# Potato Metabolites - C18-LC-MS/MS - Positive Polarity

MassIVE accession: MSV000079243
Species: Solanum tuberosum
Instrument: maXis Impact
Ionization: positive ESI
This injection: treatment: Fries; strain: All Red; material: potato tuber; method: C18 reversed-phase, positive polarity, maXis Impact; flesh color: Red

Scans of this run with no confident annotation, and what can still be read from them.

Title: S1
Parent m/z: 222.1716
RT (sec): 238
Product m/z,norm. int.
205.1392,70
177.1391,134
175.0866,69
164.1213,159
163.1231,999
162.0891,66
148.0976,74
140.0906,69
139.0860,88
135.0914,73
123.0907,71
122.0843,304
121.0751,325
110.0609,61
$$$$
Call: C11H20N5+; most likely C11H19N5 as [M+H]+. No structure assigned. (p = 0.80).
Assigned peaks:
- 163.1231 C10H15N2+ (CH5N3 lost)
- 135.0914 C8H11N2+ (C3H9N3 lost)
- 123.0907 C7H11N2+ (C4H9N3 lost)
- 122.0843 C7H10N2+•
- 121.0751 C7H9N2+
Structure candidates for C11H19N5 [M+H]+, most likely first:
- CC1=NC(C)C(C)=C2CC(NC(=N)N)CN12 8%
- 2-[[6-(diethylamino)-3-pyridinyl]methyl]guanidine, CCN(CC)c1ccc(CN=C(N)N)cn1 3%
- something else 89%

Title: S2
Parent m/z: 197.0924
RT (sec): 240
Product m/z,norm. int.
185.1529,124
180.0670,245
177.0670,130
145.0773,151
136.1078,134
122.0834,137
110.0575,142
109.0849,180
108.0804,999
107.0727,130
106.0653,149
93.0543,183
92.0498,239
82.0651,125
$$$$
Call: C9H13N2O3+; most likely C9H12N2O3 as [M+H]+. No structure assigned. (p = 0.83).
Assigned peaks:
- 122.0834 C7H10N2+•
- 108.0804 C7H10N+ (C2H3NO3 lost)
- 107.0727 C7H9N+•
- 106.0653 C7H8N+ (C2H5NO3 lost)
- 93.0543 C3H9O3+
- 92.0498 C6H6N+
- 82.0651 C5H8N+

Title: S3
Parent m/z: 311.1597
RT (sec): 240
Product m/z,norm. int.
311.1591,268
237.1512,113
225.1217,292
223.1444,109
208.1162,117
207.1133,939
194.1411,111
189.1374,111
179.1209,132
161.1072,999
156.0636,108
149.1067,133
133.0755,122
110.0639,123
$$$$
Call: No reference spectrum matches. Candidate ion formulas, none certain: C15H23N2O5+, score 0.38. Precursor loses C6H10O5 to 149.1067. Fragments with one fitting formula: 133.0755 C8H9N2+.
